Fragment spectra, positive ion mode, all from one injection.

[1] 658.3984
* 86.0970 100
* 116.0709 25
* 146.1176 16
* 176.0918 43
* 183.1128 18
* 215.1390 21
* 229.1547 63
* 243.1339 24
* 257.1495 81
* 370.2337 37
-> Small ions: 146.1176 C7H16NO2+, 116.0709 C5H10NO2+, 86.0970 C5H12N+. Often a marker: 86.0970 (leucine or isoleucine immonium); isomers are possible. Observed at 6.6 min.

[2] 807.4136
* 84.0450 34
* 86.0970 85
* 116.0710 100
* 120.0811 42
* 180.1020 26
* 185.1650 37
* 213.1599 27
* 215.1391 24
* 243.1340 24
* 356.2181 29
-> Small ions: 116.0710 C5H10NO2+, 86.0970 C5H12N+. Often a marker: 86.0970 (leucine or isoleucine immonium); isomers are possible. Observed at 6.6 min.

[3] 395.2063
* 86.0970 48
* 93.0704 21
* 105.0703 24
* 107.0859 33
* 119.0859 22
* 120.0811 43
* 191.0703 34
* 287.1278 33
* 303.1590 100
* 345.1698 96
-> Small ions: 119.0859 C9H11+, 107.0859 C8H11+, 105.0703 C8H9+, 93.0704 C7H9+, 86.0970 C5H12N+. Often a marker: 86.0970 (leucine or isoleucine immonium); isomers are possible. Observed at 6.9 min.

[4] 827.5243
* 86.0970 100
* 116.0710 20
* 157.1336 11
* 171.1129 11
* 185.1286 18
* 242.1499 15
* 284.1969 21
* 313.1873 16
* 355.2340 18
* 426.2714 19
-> Small ions: 171.1129 C8H15N2O2+, 157.1336 C8H17N2O+, 116.0710 C5H10NO2+, 86.0970 C5H12N+. Often a marker: 86.0970 (leucine or isoleucine immonium); isomers are possible. Observed at 6.9 min.

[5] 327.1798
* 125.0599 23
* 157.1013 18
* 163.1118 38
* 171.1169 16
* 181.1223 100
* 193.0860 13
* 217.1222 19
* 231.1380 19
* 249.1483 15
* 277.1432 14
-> Mass differences fit C6H10O4 to 181.1223. Ranked ion formulas (unconfirmed): C17H27O6+, score 0.85. If C17H27O6+: fragments: 277.1432 C16H21O4+, 249.1483 C15H21O3+, 231.1380 C15H19O2+, 217.1222 C14H17O2+, 193.0860 C11H13O3+, 181.1223 C11H17O2+, 171.1169 C13H15+, 163.1118 C11H15O+, 157.1013 C12H13+, 125.0599 C7H9O2+. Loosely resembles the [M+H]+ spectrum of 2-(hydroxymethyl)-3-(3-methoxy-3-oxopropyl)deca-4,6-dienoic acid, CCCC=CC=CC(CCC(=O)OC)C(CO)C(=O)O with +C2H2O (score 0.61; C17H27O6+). Observed at 7.4 min.

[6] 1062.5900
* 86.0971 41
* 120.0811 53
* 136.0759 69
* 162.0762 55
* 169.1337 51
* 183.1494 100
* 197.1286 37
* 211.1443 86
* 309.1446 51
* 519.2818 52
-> Small ions: 169.1337 C9H17N2O+, 162.0762 C6H12NO4+, 136.0759 C8H10NO+, 86.0971 C5H12N+. Often a marker: 136.0759 (tyrosine immonium), 86.0971 (leucine or isoleucine immonium); isomers are possible. Observed at 7.1 min.

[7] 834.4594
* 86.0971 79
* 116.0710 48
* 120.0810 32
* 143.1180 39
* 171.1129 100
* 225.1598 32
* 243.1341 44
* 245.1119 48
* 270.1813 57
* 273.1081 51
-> Small ions: 171.1129 C8H15N2O2+, 143.1180 C7H15N2O+, 116.0710 C5H10NO2+, 86.0971 C5H12N+. Often a marker: 86.0971 (leucine or isoleucine immonium); isomers are possible. Observed at 6.9 min.

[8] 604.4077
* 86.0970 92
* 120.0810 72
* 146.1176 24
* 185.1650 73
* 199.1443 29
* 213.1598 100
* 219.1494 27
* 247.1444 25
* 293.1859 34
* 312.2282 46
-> Best ion formula, uncertain: C32H54N5O6+. Observed at 7.4 min.
Annotated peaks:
m/z 86.0970 C5H12N+
m/z 146.1176 C7H16NO2+
m/z 185.1650 C10H21N2O+
m/z 199.1443 C10H19N2O2+
m/z 213.1598 C11H21N2O2+
m/z 219.1494 C13H19N2O+
m/z 247.1444 C14H19N2O2+
m/z 293.1859 C16H25N2O3+
m/z 312.2282 C16H30N3O3+

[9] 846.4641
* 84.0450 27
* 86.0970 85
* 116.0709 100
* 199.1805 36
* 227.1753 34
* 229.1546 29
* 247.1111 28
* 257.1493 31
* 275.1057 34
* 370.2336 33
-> Small ions: 116.0709 C5H10NO2+, 86.0970 C5H12N+, 84.0450 C4H6NO+. Often a marker: 86.0970 (leucine or isoleucine immonium), 84.0450 (glutamate or glutamine fragment); isomers are possible. Observed at 6.6 min.

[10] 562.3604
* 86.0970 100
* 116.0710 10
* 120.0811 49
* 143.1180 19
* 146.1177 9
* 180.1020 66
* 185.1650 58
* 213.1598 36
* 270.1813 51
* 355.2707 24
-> Best ion formula, uncertain: C29H48N5O6+. Observed at 6.6 min.
Annotated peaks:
m/z 86.0970 C5H12N+
m/z 116.0710 C5H10NO2+
m/z 143.1180 C7H15N2O+
m/z 146.1177 C7H16NO2+
m/z 180.1020 C10H14NO2+
m/z 185.1650 C10H21N2O+
m/z 213.1598 C11H21N2O2+
m/z 270.1813 C13H24N3O3+
m/z 355.2707 C18H35N4O3+

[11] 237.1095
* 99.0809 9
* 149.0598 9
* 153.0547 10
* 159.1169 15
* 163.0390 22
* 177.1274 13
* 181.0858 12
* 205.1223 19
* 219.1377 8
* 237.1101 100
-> Best ion formula, uncertain: C11H18NaO4+. The call may need more than this one scan. Observed at 6.7 min.
Annotated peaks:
m/z 99.0809 C6H11O+
m/z 149.0598 C9H9O2+
m/z 153.0547 C8H9O3+
m/z 181.0858 C10H13O3+
m/z 237.1101 C11H18NaO4+ precursor

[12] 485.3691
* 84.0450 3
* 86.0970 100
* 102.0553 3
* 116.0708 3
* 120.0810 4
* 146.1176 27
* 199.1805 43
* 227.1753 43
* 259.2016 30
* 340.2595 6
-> Tentatively COC(=O)C(CC(C)C)NC(=O)C(CC(C)C)NC(=O)C(CC(C)C)NC(=O)C(N)CC(C)C or a related isomer (C25H48N4O5, [M+H]+). Likely class: Polypeptides. Observed at 7.2 min.
Structure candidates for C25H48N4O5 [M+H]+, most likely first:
COC(=O)C(CC(C)C)NC(=O)C(CC(C)C)NC(=O)C(CC(C)C)NC(=O)C(N)CC(C)C, p=34%
none of these, p=66%
Annotated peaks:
m/z 86.0970 C5H12N+
m/z 146.1176 C7H16NO2+
m/z 199.1805 C11H23N2O+
m/z 227.1753 C12H23N2O2+
m/z 259.2016 C13H27N2O3+
m/z 340.2595 C18H34N3O3+

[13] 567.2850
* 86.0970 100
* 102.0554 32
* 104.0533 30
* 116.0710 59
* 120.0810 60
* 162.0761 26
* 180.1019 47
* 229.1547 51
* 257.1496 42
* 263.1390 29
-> Small ions: 162.0761 C6H12NO4+, 116.0710 C5H10NO2+, 102.0554 C4H8NO2+, 86.0970 C5H12N+. Often a marker: 86.0970 (leucine or isoleucine immonium); isomers are possible. Ranked ion formulas (unconfirmed): C27H43N4O7S+, score 0.16. Observed at 6.5 min.

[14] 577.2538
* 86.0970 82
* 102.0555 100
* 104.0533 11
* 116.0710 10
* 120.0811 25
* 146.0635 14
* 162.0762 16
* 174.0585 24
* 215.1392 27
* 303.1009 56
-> Small ions: 162.0762 C6H12NO4+, 116.0710 C5H10NO2+, 102.0555 C4H8NO2+, 86.0970 C5H12N+. Often a marker: 86.0970 (leucine or isoleucine immonium); isomers are possible. Observed at 6.4 min.

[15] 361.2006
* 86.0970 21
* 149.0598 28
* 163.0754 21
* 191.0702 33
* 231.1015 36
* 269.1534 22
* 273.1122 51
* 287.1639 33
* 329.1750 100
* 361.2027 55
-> Mass differences fit CH4O to 329.1750. Small ions: 86.0970 C5H12N+. Often a marker: 86.0970 (leucine or isoleucine immonium); isomers are possible. Observed at 6.7 min.

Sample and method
Species named by the depositors: Lingulodinium
Acquired on: Q Exactive
Preparation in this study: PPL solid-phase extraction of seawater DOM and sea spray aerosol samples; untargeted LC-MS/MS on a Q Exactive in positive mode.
Method: positive mode
Setting: coastal pier, red tide bloom
Material: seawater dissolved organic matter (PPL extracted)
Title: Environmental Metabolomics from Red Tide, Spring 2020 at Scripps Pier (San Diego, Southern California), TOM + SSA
